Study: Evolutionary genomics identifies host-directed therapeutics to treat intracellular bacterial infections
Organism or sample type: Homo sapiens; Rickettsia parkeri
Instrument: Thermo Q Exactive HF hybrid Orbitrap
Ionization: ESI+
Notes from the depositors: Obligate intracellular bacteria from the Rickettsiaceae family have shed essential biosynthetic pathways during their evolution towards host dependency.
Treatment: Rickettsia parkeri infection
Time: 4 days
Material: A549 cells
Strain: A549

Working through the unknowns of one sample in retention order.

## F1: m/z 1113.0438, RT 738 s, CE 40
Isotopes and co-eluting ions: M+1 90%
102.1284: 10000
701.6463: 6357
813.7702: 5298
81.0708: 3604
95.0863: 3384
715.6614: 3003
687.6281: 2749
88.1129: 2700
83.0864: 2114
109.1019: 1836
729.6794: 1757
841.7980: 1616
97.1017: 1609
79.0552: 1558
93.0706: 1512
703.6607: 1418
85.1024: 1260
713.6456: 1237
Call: Fragments with one fitting formula: 109.1019 C8H13+, 102.1284 C6H16N+, 97.1017 C7H13+, 95.0863 C7H11+, 93.0706 C7H9+, 88.1129 C5H14N+, 83.0864 C6H11+, 81.0708 C6H9+, 79.0552 C6H7+.

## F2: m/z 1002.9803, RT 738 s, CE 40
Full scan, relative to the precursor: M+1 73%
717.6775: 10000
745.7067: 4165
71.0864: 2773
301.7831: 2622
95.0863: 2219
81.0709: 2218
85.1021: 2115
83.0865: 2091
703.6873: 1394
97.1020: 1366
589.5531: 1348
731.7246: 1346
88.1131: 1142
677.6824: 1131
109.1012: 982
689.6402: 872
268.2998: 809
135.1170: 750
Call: Tentative composition C65H128NO5+.

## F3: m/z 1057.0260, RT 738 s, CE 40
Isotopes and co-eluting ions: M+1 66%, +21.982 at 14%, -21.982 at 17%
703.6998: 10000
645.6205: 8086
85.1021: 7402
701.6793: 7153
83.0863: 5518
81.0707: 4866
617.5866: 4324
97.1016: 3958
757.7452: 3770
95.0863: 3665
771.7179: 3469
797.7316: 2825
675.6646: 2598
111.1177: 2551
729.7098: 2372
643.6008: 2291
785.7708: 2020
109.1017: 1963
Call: Likely formula C69H130O5 ([M+NH4]+, ion C69H134NO5+). Estimated probability 0.70.
Peak formulas, by exact mass: 81.0707 C6H9+; 83.0863 C6H11+; 85.1021 C6H13+; 95.0863 C7H11+; 97.1016 C7H13+; 109.1017 C8H13+; 111.1177 C8H15+; 645.6205 C43H81O3+; 703.6998 C47H91O3+

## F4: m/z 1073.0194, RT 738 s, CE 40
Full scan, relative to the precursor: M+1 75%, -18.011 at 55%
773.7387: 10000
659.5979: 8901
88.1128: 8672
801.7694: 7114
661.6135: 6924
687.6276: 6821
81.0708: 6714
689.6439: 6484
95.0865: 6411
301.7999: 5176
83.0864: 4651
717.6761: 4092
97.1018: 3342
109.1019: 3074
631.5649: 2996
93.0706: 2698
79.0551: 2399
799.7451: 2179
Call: Tentative composition C69H134NO6+. A better scan would help confirm this.

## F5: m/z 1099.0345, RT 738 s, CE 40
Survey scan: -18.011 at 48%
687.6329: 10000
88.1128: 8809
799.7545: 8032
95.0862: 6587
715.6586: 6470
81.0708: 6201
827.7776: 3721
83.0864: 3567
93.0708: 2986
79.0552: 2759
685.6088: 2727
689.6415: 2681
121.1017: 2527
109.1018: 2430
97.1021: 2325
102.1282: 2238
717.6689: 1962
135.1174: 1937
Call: Tentative composition C71H136NO6+. A better scan would help confirm this. Estimated probability 0.85.
Peak formulas, by exact mass: 79.0552 C6H7+; 81.0708 C6H9+; 83.0864 C6H11+; 93.0708 C7H9+; 95.0862 C7H11+; 97.1021 C7H13+; 109.1018 C8H13+; 121.1017 C9H13+; 135.1174 C10H15+; 687.6329 C45H83O4+; 717.6689 C46H87NO4+•; 827.7776 C54H101NO4+•

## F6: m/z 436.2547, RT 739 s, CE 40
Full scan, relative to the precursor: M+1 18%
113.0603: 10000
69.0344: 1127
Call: Tentatively C=C(C)C(=O)OCCOCCOCCOCCOCCOCCOC(=O)C(=C)C (C20H34O9, [M+NH4]+). Class: Carboxylic acids and derivatives. Estimated probability 0.68.
Peak formulas, by exact mass: 69.0344 C4H5O+; 113.0603 C6H9O2+
Structure candidates for C20H34O9 [M+NH4]+, most likely first: 0.68 C=C(C)C(=O)OCCOCCOCCOCCOCCOCCOC(=O)C(=C)C; 0.32 not listed

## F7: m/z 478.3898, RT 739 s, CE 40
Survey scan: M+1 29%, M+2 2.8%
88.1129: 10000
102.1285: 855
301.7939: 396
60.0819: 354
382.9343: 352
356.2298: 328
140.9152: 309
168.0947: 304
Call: Ion formula C29H52NO4+; adduct and structure open. A better scan would help confirm this. Estimated probability 0.95.
Peak formulas, by exact mass: 88.1129 C5H14N+; 102.1285 C6H16N+

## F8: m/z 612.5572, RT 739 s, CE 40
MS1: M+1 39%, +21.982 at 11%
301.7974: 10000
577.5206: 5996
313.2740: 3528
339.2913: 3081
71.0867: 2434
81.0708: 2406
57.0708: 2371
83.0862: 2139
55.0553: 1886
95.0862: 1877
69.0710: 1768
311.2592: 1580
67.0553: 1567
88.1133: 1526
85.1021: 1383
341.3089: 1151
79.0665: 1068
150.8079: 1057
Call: Ion formula C37H74NO5+; adduct and structure open. Class: Glycerolipids. Estimated probability 1.00.
Peak formulas, by exact mass: 55.0553 C4H7+; 57.0708 C4H9+; 67.0553 C5H7+; 69.0710 C5H9+; 71.0867 C5H11+; 81.0708 C6H9+; 83.0862 C6H11+; 85.1021 C6H13+; 95.0862 C7H11+; 311.2592 C19H35O3+; 339.2913 C21H39O3+

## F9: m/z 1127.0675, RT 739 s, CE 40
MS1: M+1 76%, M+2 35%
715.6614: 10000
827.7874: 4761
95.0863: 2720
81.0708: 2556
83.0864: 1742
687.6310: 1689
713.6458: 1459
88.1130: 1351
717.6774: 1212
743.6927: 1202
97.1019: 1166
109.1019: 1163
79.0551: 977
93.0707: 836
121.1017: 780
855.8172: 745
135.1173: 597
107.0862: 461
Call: Tentative composition C73H140NO6+.

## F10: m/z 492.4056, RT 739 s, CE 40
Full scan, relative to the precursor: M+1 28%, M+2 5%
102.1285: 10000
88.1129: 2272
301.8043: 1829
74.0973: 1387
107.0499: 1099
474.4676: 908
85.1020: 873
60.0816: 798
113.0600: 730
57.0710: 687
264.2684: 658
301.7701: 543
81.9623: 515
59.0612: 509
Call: Tentative composition C30H54NO4+. Estimated probability 0.74.
Peak formulas, by exact mass: 57.0710 C4H9+; 85.1020 C6H13+; 107.0499 C7H7O+; 113.0600 C6H9O2+

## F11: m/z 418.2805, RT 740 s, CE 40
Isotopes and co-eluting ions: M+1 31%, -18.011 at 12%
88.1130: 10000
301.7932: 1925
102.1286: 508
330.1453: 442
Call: Tentative composition C21H40NO7+. A better scan would help confirm this. Estimated probability 0.70.
Peak formulas, by exact mass: 88.1130 C5H14N+; 102.1286 C6H16N+

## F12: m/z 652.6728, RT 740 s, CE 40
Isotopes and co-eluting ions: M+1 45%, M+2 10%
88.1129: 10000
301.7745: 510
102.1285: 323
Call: Fragments with one fitting formula: 88.1129 C5H14N+. Candidate ion formulas, none certain: C41H86N3O2+ 0.24.

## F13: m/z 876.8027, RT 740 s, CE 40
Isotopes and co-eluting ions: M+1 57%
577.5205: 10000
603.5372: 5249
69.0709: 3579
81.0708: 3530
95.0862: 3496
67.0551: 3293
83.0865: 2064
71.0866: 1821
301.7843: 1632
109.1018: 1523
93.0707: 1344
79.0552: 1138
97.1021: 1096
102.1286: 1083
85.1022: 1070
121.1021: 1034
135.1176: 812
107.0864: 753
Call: Ion formula C55H106NO6+; adduct and structure open. Class: Glycerolipids. Estimated probability 1.00.
Peak formulas, by exact mass: 67.0551 C5H7+; 69.0709 C5H9+; 71.0866 C5H11+; 79.0552 C6H7+; 81.0708 C6H9+; 83.0865 C6H11+; 85.1022 C6H13+; 93.0707 C7H9+; 95.0862 C7H11+; 97.1021 C7H13+; 107.0864 C8H11+; 109.1018 C8H13+; 121.1021 C9H13+; 135.1176 C10H15+; 603.5372 C39H71O4+

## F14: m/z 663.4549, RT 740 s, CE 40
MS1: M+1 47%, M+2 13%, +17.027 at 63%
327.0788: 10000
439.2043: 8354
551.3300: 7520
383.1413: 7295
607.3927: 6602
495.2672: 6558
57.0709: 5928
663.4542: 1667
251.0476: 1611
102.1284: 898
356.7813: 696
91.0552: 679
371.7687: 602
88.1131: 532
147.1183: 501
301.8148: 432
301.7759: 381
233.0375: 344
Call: Fragments with one fitting formula: 147.1183 C11H15+, 102.1284 C6H16N+, 91.0552 C7H7+, 88.1131 C5H14N+.

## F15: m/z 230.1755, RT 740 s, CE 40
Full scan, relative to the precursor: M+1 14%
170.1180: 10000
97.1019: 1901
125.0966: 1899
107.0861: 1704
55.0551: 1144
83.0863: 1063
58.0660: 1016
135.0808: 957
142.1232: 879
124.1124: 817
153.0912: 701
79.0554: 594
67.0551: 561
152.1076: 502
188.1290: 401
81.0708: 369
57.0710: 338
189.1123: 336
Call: Likely formula C12H23NO3 ([M+H]+, ion C12H24NO3+). Class: Fatty Acyls. Estimated probability 0.78.
Peak formulas, by exact mass: 55.0551 C4H7+; 58.0660 C3H8N+; 67.0551 C5H7+; 79.0554 C6H7+; 83.0863 C6H11+; 97.1019 C7H13+; 107.0861 C8H11+; 124.1124 C8H14N+; 125.0966 C8H13O+; 135.0808 C9H11O+ (C3H13NO2 lost); 142.1232 C8H16NO+ (C4H8O2 lost); 152.1076 C9H14NO+ (C3H10O2 lost); 153.0912 C9H13O2+ (C3H11NO lost); 170.1180 C9H16NO2+ (C3H8O lost); 188.1290 C9H18NO3+ (C3H6 lost)

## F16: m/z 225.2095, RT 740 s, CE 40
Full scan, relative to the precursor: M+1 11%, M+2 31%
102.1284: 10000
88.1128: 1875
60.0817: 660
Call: Fragments with one fitting formula: 102.1284 C6H16N+, 88.1128 C5H14N+, 60.0817 C3H10N+.

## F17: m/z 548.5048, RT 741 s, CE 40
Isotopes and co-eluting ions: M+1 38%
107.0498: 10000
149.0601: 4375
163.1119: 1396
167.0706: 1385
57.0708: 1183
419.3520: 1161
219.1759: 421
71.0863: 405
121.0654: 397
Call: [M+NH4]+ of C35H62O3; probably Irganox 1076, CCCCCCCCCCCCCCCCCCOC(=O)CCc1cc(C(C)(C)C)c(O)c(C(C)(C)C)c1 or a near isomer. Estimated probability 0.82.
Peak formulas, by exact mass: 57.0708 C4H9+; 71.0863 C5H11+; 107.0498 C7H7O+; 149.0601 C9H9O2+; 163.1119 C11H15O+; 167.0706 C9H11O3+; 219.1759 C15H23O+
Structure candidates for C35H62O3 [M+NH4]+, most likely first: 0.82 Irganox 1076, CCCCCCCCCCCCCCCCCCOC(=O)CCc1cc(C(C)(C)C)c(O)c(C(C)(C)C)c1; 0.18 not listed

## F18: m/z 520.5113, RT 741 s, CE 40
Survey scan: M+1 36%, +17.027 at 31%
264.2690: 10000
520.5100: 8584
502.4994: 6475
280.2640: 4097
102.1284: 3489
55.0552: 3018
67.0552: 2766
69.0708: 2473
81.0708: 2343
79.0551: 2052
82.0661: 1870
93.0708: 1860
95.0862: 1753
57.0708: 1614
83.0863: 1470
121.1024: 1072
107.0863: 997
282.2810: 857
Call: Ion formula C34H66NO2+; adduct and structure open. Estimated probability 0.99.
Peak formulas, by exact mass: 55.0552 C4H7+; 57.0708 C4H9+; 67.0552 C5H7+; 69.0708 C5H9+; 79.0551 C6H7+; 81.0708 C6H9+; 82.0661 C5H8N+; 83.0863 C6H11+; 93.0708 C7H9+; 95.0862 C7H11+; 102.1284 C6H16N+; 107.0863 C8H11+; 121.1024 C9H13+; 282.2810 C18H36NO+; 520.5100 precursor

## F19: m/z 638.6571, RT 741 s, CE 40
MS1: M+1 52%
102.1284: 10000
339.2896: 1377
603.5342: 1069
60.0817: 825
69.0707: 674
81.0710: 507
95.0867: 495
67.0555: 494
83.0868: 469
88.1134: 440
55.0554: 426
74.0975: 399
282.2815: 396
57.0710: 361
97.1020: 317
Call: Fragments with one fitting formula: 102.1284 C6H16N+, 81.0710 C6H9+, 69.0707 C5H9+, 60.0817 C3H10N+. Candidate ion formulas, none certain: C40H84N3O2+ 0.11.

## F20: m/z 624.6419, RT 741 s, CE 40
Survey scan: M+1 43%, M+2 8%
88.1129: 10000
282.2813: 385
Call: Fragments with one fitting formula: 88.1129 C5H14N+. Candidate ion formulas, none certain: C39H82N3O2+ 0.11.

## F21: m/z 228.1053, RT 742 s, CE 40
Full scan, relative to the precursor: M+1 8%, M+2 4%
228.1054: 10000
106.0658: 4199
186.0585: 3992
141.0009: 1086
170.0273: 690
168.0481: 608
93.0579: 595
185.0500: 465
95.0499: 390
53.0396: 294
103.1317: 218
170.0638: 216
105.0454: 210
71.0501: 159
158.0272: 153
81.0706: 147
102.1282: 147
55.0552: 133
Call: Reads as metal adduct ion. Estimated probability 0.63.

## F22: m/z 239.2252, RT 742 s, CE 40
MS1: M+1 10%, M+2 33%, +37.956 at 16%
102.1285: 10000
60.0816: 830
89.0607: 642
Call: Fragments with one fitting formula: 102.1285 C6H16N+, 60.0816 C3H10N+.

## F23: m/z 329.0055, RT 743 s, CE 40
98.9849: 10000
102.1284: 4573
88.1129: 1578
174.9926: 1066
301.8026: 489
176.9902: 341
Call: Tentative composition C9H19Cl3O4P+. What was isolated is the M+2 isotope of that ion. The spectrum may be mixed.

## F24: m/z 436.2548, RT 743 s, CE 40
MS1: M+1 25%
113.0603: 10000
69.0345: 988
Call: Tentatively C=C(C)C(=O)OCCOCCOCCOCCOCCOCCOC(=O)C(=C)C (C20H34O9, [M+NH4]+). Class: Carboxylic acids and derivatives. Estimated probability 0.68.
Peak formulas, by exact mass: 69.0345 C4H5O+; 113.0603 C6H9O2+
Structure candidates for C20H34O9 [M+NH4]+, most likely first: 0.68 C=C(C)C(=O)OCCOCCOCCOCCOCCOCCOC(=O)C(=C)C; 0.32 not listed

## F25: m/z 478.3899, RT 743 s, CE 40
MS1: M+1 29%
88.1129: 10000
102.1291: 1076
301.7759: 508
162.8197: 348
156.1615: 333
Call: Tentative composition C29H52NO4+. Class: Steroids and steroid derivatives. Estimated probability 0.86.
Peak formulas, by exact mass: 88.1129 C5H14N+; 102.1291 C6H16N+
